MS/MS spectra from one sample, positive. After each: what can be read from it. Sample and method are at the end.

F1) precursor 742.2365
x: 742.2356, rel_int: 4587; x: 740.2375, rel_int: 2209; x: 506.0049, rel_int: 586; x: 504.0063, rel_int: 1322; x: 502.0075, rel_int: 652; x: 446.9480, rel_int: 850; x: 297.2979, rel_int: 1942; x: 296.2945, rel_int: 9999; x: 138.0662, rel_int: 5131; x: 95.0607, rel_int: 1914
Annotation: Small ions: 138.0662 C6H8N3O+, 95.0607 C5H7N2+. No confident formula. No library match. Observed at 12.3 min.

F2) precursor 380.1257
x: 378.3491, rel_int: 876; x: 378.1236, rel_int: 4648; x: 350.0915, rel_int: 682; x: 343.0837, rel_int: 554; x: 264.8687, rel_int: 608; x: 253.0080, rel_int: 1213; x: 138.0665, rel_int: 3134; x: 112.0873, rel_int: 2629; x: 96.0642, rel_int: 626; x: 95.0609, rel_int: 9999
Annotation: Small ions: 138.0665 C6H8N3O+, 112.0873 C5H10N3+, 95.0609 C5H7N2+. No confident formula. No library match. Observed at 12.0 min.

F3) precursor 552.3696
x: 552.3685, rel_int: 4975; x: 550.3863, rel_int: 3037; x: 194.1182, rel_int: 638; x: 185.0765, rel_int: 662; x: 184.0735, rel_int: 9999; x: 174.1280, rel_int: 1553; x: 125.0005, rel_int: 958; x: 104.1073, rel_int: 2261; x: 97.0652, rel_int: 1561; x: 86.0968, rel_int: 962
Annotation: Small ions: 174.1280 C12H16N+, 104.1073 C5H14NO+, 97.0652 C6H9O+, 86.0968 C5H12N+. No confident formula. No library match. Observed at 12.2 min.

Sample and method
Source: Verongula (sponge)
Material: frozen sponge tissue
Method: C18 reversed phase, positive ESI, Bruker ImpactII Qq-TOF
Setting: Florida Keys
Extract: dichloromethane-methanol (1:1)
Title: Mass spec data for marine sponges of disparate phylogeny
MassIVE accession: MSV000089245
